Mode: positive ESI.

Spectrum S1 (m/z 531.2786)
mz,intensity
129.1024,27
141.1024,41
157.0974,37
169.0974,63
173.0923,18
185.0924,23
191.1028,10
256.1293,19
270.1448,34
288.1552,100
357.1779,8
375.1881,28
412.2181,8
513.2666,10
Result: Low-mass fragments fit 173.0923 C7H13N2O3+, 169.0974 C8H13N2O2+, 157.0974 C7H13N2O2+, 141.1024 C7H13N2O+, 129.1024 C6H13N2O+. Tentative formulas, best first: C25H40N4NaO7+ (score 0.09, explains 100%). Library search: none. RT 0.7 min.

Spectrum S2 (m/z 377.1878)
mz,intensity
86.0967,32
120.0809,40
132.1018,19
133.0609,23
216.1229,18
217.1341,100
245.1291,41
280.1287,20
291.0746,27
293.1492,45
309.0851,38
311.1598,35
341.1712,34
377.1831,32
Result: Low-mass fragments fit 120.0809 C8H10N+, 86.0967 C5H12N+. Possible markers: 120.0809 (phenylalanine immonium), 86.0967 (leucine or isoleucine immonium). Formula: undetermined. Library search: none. RT 0.8 min.

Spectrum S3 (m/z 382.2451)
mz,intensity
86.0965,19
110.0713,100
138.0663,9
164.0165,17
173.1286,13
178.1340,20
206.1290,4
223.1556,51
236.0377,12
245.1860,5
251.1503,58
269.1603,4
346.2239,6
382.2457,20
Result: [M+H]+ of C18H31N5O4; a weak lead is CCC(C)C(NC(=O)C(NC(=O)C(N)Cc1cnc[nH]1)C(C)CC)C(=O)O or something close to it. Class: Polypeptides. (p = 0.52). RT 1.8 min.
Possible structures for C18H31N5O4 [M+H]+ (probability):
0.16 CC(C)CC(NC(=O)C(CC(C)C)NC(=O)C(N)Cc1cnc[nH]1)C(=O)O
0.08 CCC(C)C(NC(=O)C(CC(C)C)NC(=O)C(N)Cc1cnc[nH]1)C(=O)O
0.08 CCC(C)C(NC(=O)C(NC(=O)C(N)Cc1cnc[nH]1)C(C)CC)C(=O)O
0.06 CCC(C)C(NC(=O)C(N)Cc1cnc[nH]1)C(=O)NC(CC(C)C)C(=O)O
0.62 other
Peak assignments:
86.0965 = C5H12N+
110.0713 = C5H8N3+
138.0663 = C6H8N3O+
173.1286 = C8H17N2O2+
178.1340 = C10H16N3+
206.1290 = C11H16N3O+
223.1556 = C11H19N4O+
245.1860 = C12H25N2O3+
251.1503 = C12H19N4O2+
269.1603 = C12H21N4O3+
346.2239 = C18H28N5O2+ (loss of 2 H2O)
382.2457 = C18H32N5O4+ (precursor)

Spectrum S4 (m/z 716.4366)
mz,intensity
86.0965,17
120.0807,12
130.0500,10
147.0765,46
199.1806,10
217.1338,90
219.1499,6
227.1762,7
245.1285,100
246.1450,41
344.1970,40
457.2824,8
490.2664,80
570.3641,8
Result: Likely formula C36H57N7O8 ([M+H]+, ion C36H58N7O8+). Class: Polypeptides. (p = 0.88). RT 3.0 min.
Peak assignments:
86.0965 = C5H12N+
120.0807 = C8H10N+
130.0500 = C5H8NO3+
147.0765 = C5H11N2O3+
199.1806 = C11H23N2O+
217.1338 = C13H17N2O+
219.1499 = C13H19N2O+
227.1762 = C12H23N2O2+
245.1285 = C14H17N2O2+
344.1970 = C19H26N3O3+
490.2664 = C24H36N5O6+

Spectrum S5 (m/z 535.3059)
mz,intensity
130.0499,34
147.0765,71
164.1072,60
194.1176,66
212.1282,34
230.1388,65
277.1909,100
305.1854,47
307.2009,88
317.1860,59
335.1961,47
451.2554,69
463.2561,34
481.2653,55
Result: Low-mass fragments fit 164.1072 C10H14NO+, 147.0765 C5H11N2O3+, 130.0499 C5H8NO3+. Formula: undetermined. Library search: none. RT 1.2 min.

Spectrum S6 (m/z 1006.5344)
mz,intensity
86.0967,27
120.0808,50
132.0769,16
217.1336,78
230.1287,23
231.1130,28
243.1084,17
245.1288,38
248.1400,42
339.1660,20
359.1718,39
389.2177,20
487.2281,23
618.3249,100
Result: Low-mass fragments fit 120.0808 C8H10N+, 86.0967 C5H12N+. Possible markers: 120.0808 (phenylalanine immonium), 86.0967 (leucine or isoleucine immonium). Formula: undetermined. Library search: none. RT 3.2 min.

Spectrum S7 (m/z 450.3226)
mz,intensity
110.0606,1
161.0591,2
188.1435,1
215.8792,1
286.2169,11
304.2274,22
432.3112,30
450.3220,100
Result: Losses from the precursor: H2O to 432.3112. Tentative formulas, best first: C26H44NO5+ (score 0.90, explains 94%). If right, neutral C26H43NO5, [M+H]+. Assuming C26H44NO5+: main product ions: 432.3112 C26H42NO4+, 304.2274 C19H30NO2+, 286.2169 C19H28NO+, 188.1435 C13H18N+, 161.0591 C10H9O2+. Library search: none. RT 4.3 min.

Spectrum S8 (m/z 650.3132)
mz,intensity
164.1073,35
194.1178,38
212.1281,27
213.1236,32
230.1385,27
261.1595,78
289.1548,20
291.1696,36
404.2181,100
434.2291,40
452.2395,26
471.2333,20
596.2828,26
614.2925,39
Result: Losses from the precursor: 2 H2O to 614.2925, 3 H2O to 596.2828. Low-mass fragments fit 164.1073 C10H14NO+. Tentative formulas, best first: C28H48N3O14+ (score 0.46, explains 100%). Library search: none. RT 1.5 min.

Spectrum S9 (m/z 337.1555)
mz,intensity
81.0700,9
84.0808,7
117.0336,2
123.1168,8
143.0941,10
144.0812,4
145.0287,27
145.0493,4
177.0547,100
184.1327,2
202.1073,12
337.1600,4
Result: Likely COc1cc(C=CC(=O)NCCc2c[nH]c3ccccc23)ccc1O (C20H20N2O3, [M+H]+). (p = 0.73). RT 3.9 min.
Possible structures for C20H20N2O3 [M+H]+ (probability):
0.73 COc1cc(C=CC(=O)NCCc2c[nH]c3ccccc23)ccc1O
0.27 other
Peak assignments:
81.0700 = C6H9+
84.0808 = C5H10N+
123.1168 = C9H15+
145.0287 = C9H5O2+
177.0547 = C10H9O3+ feruloyl acylium

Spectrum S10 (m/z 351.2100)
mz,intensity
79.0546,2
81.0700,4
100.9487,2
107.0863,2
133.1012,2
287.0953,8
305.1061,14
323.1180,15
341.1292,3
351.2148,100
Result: Low-mass fragments fit 133.1012 C10H13+, 107.0863 C8H11+, 81.0700 C6H9+, 79.0546 C6H7+. Formula: undetermined. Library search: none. RT 4.0 min.

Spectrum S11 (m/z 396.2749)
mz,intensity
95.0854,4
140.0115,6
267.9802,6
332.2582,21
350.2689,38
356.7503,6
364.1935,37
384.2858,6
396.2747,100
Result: Ion formula probably C22H38NO5+. Possibly formed in the source. (p = 0.74). RT 3.9 min.
Peak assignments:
95.0854 = C7H11+
332.2582 = C21H34NO2+ (loss of CH2O2 + H2O)
350.2689 = C21H36NO3+ (loss of CH2O2)
396.2747 = C22H38NO5+ (precursor)

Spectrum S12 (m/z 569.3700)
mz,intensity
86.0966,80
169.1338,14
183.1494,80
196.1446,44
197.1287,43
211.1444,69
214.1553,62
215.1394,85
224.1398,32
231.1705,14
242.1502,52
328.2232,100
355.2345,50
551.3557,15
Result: Low-mass fragments fit 169.1338 C9H17N2O+, 86.0966 C5H12N+. Possible markers: 86.0966 (leucine or isoleucine immonium). Tentative formulas, best first: C32H49N4O5+ (score 0.23, explains 97%). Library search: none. RT 2.7 min.

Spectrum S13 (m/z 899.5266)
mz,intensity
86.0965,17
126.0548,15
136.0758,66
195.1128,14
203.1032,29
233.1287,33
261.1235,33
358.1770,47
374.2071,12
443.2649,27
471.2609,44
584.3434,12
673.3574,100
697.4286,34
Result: Low-mass fragments fit 136.0758 C8H10NO+, 86.0965 C5H12N+. Possible markers: 136.0758 (tyrosine immonium), 86.0965 (leucine or isoleucine immonium). Formula: undetermined. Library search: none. RT 2.9 min.

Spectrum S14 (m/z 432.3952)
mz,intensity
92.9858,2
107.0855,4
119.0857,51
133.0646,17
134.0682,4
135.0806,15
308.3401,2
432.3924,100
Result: Low-mass fragments fit 135.0806 C9H11O+, 119.0857 C9H11+, 107.0855 C8H11+. Formula: undetermined. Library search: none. RT 4.6 min.

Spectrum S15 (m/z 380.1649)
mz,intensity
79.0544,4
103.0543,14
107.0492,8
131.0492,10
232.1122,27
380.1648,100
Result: Likely formula C26H22NO2 ([M]+, ion C26H22NO2+). (p = 0.75). RT 4.1 min.
Possible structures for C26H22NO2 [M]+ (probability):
0.07 O=C(O)C(Cc1ccccc1)[n+]1cc(-c2ccccc2)cc(-c2ccccc2)c1 (in silico)
0.05 O=C(O)C(Cc1ccccc1)[n+]1c(-c2ccccc2)cccc1-c1ccccc1 (in silico)
0.88 other
Peak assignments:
79.0544 = C6H7+
103.0543 = C8H7+
107.0492 = C7H7O+
131.0492 = C9H7O+
232.1122 = C17H14N+
380.1648 = C26H22NO2+ (precursor)

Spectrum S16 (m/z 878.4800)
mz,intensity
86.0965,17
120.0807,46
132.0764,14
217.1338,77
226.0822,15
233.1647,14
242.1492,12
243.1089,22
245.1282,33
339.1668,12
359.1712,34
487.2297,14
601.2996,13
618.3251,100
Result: Likely formula C44H63N9O10 ([M+H]+, ion C44H64N9O10+). (p = 0.84). RT 3.2 min.
Peak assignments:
86.0965 = C5H12N+
120.0807 = C8H10N+
132.0764 = C4H10N3O2+
217.1338 = C13H17N2O+
226.0822 = C9H12N3O4+
233.1647 = C14H21N2O+
242.1492 = C11H20N3O3+
245.1282 = C14H17N2O2+

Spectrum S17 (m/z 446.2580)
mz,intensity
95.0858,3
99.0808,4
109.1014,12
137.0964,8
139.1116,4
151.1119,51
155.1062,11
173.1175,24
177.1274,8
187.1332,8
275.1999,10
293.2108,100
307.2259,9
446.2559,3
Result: Low-mass fragments fit 173.1175 C9H17O3+, 151.1119 C10H15O+, 137.0964 C9H13O+, 109.1014 C8H13+. Tentative formulas, best first: C22H40NO6S+ (score 0.34, explains 98%). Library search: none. RT 4.2 min.

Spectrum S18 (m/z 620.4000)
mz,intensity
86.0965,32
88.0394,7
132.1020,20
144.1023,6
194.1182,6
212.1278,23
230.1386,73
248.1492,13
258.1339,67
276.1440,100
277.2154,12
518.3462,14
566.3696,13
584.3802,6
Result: Losses from the precursor: 3 H2O to 566.3696. Low-mass fragments fit 144.1023 C7H14NO2+, 88.0394 C3H6NO2+, 86.0965 C5H12N+. Possible markers: 86.0965 (leucine or isoleucine immonium). Tentative formulas, best first: C31H58NO11+ (score 0.50, explains 100%). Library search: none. RT 4.1 min.

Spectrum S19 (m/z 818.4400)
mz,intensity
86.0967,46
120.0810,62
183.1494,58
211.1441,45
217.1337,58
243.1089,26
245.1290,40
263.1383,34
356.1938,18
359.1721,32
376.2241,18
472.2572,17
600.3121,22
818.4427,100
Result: Low-mass fragments fit 120.0810 C8H10N+, 86.0967 C5H12N+. Possible markers: 120.0810 (phenylalanine immonium), 86.0967 (leucine or isoleucine immonium). Formula: undetermined. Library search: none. RT 2.6 min.

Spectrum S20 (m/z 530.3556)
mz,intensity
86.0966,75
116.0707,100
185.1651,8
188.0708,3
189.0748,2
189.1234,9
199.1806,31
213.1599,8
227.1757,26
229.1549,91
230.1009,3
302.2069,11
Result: Low-mass fragments fit 116.0707 C5H10NO2+, 86.0966 C5H12N+. Possible markers: 86.0966 (leucine or isoleucine immonium). Formula: undetermined. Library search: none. RT 1.0 min.

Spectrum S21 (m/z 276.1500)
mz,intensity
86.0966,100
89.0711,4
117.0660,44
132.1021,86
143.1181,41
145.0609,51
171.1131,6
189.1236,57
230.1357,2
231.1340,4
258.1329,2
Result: Low-mass fragments fit 143.1181 C7H15N2O+, 117.0660 C4H9N2O2+, 86.0966 C5H12N+. Possible markers: 86.0966 (leucine or isoleucine immonium). Formula: undetermined. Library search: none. RT 0.8 min.

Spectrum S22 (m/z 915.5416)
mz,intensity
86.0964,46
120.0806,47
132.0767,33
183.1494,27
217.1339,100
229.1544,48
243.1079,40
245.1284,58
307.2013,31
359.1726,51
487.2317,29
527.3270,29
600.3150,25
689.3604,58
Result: Low-mass fragments fit 120.0806 C8H10N+, 86.0964 C5H12N+. Possible markers: 120.0806 (phenylalanine immonium), 86.0964 (leucine or isoleucine immonium). Formula: undetermined. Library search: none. RT 3.0 min.

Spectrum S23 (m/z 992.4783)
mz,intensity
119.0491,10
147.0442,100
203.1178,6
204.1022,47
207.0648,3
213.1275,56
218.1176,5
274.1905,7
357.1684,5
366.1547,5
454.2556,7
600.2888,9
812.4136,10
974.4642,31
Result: Ion formula probably C54H62N11O8+. This ion alone may not settle the call. (p = 0.73). RT 3.1 min.
Peak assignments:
119.0491 = C8H7O+
147.0442 = C9H7O2+
203.1178 = C12H15N2O+
204.1022 = C12H14NO2+
213.1275 = C15H17O+
218.1176 = C13H16NO2+
274.1905 = C16H24N3O+
974.4642 = C54H60N11O7+ (loss of H2O)

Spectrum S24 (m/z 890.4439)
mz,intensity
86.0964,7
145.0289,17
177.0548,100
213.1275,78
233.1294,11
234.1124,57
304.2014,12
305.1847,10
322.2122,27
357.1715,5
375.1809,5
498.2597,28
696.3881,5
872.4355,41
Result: Losses from the precursor: H2O to 872.4355. Low-mass fragments fit 86.0964 C5H12N+. Formula: undetermined. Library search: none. RT 3.4 min.

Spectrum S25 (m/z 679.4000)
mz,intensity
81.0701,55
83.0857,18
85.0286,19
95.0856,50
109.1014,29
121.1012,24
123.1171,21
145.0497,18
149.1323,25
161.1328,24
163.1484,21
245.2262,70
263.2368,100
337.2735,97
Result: Low-mass fragments fit 163.1484 C12H19+, 161.1328 C12H17+, 149.1323 C11H17+, 123.1171 C9H15+, 121.1012 C9H13+, 109.1014 C8H13+, 95.0856 C7H11+, 85.0286 C4H5O2+, 83.0857 C6H11+, 81.0701 C6H9+. Tentative formulas, best first: C44H55O6+ (score 0.33, explains 100%). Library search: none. RT 5.0 min.

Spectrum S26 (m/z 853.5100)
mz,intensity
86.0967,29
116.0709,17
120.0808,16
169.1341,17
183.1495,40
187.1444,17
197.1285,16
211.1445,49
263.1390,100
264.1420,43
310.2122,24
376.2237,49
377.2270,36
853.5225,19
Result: Low-mass fragments fit 169.1341 C9H17N2O+, 120.0808 C8H10N+, 116.0709 C5H10NO2+, 86.0967 C5H12N+. Possible markers: 120.0808 (phenylalanine immonium), 86.0967 (leucine or isoleucine immonium). Formula: undetermined. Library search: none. RT 2.6 min.

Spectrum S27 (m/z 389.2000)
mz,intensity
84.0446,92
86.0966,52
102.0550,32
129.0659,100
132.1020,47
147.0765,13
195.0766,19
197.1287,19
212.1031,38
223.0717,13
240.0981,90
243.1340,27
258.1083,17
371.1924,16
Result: Low-mass fragments fit 147.0765 C5H11N2O3+, 129.0659 C5H9N2O2+, 102.0550 C4H8NO2+, 86.0966 C5H12N+, 84.0446 C4H6NO+. Possible markers: 86.0966 (leucine or isoleucine immonium), 84.0446 (glutamate or glutamine fragment). Tentative formulas, best first: C14H30N4NaO7+ (score 0.09, explains 93%). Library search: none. RT 1.1 min.

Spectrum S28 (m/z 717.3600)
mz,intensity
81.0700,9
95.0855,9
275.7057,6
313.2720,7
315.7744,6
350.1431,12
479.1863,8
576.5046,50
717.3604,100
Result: Low-mass fragments fit 95.0855 C7H11+, 81.0700 C6H9+. Formula: undetermined. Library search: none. RT 4.7 min.

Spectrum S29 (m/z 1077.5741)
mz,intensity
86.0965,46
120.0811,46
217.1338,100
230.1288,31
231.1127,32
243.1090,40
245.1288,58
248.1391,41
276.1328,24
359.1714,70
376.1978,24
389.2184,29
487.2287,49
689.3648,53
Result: Low-mass fragments fit 120.0811 C8H10N+, 86.0965 C5H12N+. Possible markers: 120.0811 (phenylalanine immonium), 86.0965 (leucine or isoleucine immonium). Formula: undetermined. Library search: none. RT 3.2 min.

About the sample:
Organism: Zea mays, Bacillus subtilis
MS platform: Q-Exactive
Preparation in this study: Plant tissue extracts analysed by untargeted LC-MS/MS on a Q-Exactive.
Sample: material: seed; time: time point T4
Project: Corn Time Laps II
Tags: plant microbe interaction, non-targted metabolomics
